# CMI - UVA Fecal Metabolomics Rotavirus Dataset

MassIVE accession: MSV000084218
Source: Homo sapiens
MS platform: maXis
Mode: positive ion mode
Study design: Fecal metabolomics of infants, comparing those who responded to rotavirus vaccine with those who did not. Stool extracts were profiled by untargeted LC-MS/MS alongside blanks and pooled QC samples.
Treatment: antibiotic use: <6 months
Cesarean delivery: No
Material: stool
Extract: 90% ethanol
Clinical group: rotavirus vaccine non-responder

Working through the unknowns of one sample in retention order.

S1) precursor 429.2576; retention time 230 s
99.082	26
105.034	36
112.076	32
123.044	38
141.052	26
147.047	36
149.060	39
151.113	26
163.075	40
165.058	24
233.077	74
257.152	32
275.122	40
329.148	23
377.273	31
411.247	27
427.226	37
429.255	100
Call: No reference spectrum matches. Formula: undetermined. Neutral losses: H2O to 411.247. Low-mass fragments fit 151.113 C10H15O+, 99.082 C6H11O+.

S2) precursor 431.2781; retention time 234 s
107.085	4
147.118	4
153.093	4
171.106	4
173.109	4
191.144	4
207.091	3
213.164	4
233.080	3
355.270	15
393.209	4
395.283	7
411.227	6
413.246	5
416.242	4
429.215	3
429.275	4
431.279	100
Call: Best ion formula, uncertain: C24H40NaO5+.

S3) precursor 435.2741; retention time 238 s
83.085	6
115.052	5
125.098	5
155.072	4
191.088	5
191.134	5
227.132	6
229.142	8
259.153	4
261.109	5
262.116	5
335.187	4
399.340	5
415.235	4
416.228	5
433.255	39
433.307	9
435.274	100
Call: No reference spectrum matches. Formula: undetermined. Low-mass fragments fit 155.072 C8H11O3+, 83.085 C6H11+.

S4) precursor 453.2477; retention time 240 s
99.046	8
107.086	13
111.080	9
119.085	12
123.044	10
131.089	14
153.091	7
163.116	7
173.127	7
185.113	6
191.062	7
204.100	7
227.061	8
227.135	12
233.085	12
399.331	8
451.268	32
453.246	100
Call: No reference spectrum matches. Formula: undetermined. Low-mass fragments fit 119.085 C9H11+, 107.086 C8H11+.

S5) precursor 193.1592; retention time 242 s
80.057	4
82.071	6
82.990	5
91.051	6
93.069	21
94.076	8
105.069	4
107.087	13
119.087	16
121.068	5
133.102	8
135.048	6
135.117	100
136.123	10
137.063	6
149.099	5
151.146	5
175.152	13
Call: C13H21O+; most likely C13H20O as [M+H]+. No structure assigned. This scan alone may not settle the call.
Peaks:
107.087 C8H11+ loss of C5H10O
119.087 C9H11+ loss of C4H10O
133.102 C10H13+ loss of C3H8O
135.117 C10H15+ loss of C3H6O
Chance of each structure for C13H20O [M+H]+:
1-(3-methyl-6-prop-1-en-2-ylcyclohex-2-en-1-yl)propan-2-one, C=C(C)C1CCC(C)=CC1CC(C)=O: 8%
CC(=O)CCC1=C(C)C=CCC1(C)C: 7%
something else: 85%

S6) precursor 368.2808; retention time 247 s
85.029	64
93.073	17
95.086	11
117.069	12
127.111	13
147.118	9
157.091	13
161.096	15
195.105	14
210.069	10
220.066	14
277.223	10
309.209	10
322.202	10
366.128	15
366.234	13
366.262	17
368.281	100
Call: Ion formula C21H38NO4+; adduct and structure open.

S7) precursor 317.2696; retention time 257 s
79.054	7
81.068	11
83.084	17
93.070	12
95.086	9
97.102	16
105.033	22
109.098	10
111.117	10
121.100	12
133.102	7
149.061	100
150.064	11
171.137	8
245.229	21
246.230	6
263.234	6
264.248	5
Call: C18H37O4+; most likely C18H36O4 as [M+H]+. No structure assigned.

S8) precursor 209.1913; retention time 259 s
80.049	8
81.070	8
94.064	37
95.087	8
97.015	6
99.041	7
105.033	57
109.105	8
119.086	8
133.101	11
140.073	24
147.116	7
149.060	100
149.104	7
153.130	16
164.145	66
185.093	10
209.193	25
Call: Ion formula C14H25O+; adduct and structure open. This scan alone may not settle the call. Some main peaks are unassigned, so the spectrum may be mixed.

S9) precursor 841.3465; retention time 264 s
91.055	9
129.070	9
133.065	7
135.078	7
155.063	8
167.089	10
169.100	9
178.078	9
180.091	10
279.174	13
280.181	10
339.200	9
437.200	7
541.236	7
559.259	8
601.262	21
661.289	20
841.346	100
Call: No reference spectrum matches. Formula: undetermined. Low-mass fragments fit 129.070 C10H9+, 91.055 C7H7+.

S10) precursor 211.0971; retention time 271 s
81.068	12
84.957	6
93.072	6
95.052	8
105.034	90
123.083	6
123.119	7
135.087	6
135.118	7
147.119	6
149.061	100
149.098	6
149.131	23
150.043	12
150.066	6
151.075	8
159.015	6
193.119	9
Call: Best ion formula, uncertain: C11H15O4+. Some main peaks are unassigned, so the spectrum may be mixed.

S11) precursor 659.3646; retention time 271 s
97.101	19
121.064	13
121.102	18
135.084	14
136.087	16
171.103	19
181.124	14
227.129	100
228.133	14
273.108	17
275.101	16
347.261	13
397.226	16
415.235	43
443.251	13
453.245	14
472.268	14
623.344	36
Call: Best ion formula, uncertain: C33H55O13+. This scan alone may not settle the call.
Peaks:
97.101 C7H13+
121.102 C9H13+
227.129 C12H19O4+
347.261 C22H35O3+
397.226 C21H33O7+
415.235 C21H35O8+
443.251 C19H39O11+
472.268 C24H40O9+•
623.344 C33H51O11+ loss of 2 H2O

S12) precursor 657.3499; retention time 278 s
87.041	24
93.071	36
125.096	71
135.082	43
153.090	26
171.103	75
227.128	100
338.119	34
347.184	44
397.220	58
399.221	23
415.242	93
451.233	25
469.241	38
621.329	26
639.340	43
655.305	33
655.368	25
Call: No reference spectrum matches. Formula: undetermined. Neutral losses: H2O to 639.340, 2 H2O to 621.329. Low-mass fragments fit 93.071 C7H9+.

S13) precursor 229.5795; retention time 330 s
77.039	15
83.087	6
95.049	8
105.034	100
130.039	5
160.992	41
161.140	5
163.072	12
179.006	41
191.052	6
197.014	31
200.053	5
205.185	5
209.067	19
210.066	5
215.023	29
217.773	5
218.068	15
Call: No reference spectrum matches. Formula: undetermined.

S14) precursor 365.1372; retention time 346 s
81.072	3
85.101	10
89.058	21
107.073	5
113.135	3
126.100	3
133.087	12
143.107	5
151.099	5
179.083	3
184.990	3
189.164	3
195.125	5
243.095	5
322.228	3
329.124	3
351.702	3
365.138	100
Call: Ion formula C20H22NaO5+; adduct and structure open. Another ion of the same compound would help confirm this.

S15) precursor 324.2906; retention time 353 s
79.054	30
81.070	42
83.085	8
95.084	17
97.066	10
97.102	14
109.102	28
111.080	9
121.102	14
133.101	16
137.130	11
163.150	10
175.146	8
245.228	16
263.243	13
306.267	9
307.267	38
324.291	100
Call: A weak lead: NAE 18:2, C20H37NO2, [M+H]+.

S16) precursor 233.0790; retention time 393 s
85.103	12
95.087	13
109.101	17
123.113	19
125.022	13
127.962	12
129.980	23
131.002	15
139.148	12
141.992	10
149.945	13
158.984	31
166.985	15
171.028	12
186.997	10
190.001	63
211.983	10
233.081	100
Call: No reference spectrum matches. Formula: undetermined. Low-mass fragments fit 109.101 C8H13+.

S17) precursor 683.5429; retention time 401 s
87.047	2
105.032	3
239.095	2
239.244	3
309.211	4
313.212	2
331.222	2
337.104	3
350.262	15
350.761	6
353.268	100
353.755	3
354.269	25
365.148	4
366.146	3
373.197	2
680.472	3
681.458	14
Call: Ion formula C38H76NaO8+; adduct and structure open. This scan alone may not settle the call.

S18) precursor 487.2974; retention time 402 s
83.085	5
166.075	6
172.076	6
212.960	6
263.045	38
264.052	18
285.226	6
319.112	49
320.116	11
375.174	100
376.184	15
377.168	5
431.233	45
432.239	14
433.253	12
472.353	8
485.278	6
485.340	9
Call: C29H44O4P+; most likely C29H43O4P as [M+H]+. No structure assigned. This scan alone may not settle the call.
Peaks:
319.112 C17H20O4P+ loss of C12H24
375.174 C21H28O4P+ loss of C8H16
431.233 C25H36O4P+ loss of C4H8
433.253 C25H38O4P+ loss of C4H6
Chance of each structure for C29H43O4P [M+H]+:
CC(C)(C)c1cc2c(c(C(C)(C)C)c1)OP(=O)(O)Oc1c(cc(C(C)(C)C)cc1C(C)(C)C)C2: 31%
something else: 69%

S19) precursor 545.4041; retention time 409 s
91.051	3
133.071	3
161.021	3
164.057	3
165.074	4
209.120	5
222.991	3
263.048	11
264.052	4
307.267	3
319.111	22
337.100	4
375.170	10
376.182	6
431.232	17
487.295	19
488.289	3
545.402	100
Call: Best ion formula, uncertain: C28H58NaO8+. Another ion of the same compound would help confirm this.

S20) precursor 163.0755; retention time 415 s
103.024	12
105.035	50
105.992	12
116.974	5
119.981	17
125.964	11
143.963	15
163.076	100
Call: Best ion formula, uncertain: C10H11O2+. This scan alone may not settle the call.

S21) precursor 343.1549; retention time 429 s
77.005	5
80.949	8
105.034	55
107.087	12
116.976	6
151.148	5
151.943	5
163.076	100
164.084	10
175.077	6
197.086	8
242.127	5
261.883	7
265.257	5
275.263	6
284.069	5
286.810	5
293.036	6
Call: Likely Di(propylene glycol) dibenzoate, CC(COCC(C)OC(=O)c1ccccc1)OC(=O)c1ccccc1 or a close isomer (C20H22O5, [M+H]+). This scan alone may not settle the call.
Peaks:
105.034 C7H5O+
163.076 C10H11O2+ loss of C10H12O3
164.084 C10H12O2+•
Chance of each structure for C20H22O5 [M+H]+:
Di(propylene glycol) dibenzoate, CC(COCC(C)OC(=O)c1ccccc1)OC(=O)c1ccccc1: 35%
2-(2-benzoyloxypropoxy)propyl benzoate, CC(COC(=O)c1ccccc1)OCC(C)OC(=O)c1ccccc1: 22%
3-(3-benzoyloxypropoxy)propyl benzoate, O=C(OCCCOCCCOC(=O)c1ccccc1)c1ccccc1: 10%
3-(2-benzoyloxypropoxy)propyl benzoate, CC(COCCCOC(=O)c1ccccc1)OC(=O)c1ccccc1: 4%
something else: 29%

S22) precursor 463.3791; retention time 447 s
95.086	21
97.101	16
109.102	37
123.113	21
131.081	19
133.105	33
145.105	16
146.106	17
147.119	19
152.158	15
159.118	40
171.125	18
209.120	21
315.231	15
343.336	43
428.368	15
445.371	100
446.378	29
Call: Ion formula C29H51O4+; adduct and structure open.

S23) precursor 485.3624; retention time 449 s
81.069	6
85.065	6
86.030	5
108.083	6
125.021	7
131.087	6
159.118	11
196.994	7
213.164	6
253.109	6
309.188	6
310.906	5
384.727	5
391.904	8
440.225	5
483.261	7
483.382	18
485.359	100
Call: Best ion formula, uncertain: C29H50NaO4+. Another ion of the same compound would help confirm this.

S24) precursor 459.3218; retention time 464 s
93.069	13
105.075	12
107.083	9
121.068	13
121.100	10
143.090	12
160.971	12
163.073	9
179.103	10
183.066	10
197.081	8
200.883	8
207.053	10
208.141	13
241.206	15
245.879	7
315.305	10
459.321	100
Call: Best ion formula, uncertain: C27H43N2O4+. This scan alone may not settle the call.

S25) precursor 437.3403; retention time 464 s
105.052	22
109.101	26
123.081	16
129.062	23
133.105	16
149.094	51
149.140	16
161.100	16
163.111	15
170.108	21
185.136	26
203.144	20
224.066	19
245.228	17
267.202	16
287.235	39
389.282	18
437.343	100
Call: Best ion formula, uncertain: C30H45O2+. This scan alone may not settle the call. Some main peaks are unassigned, so the spectrum may be mixed.
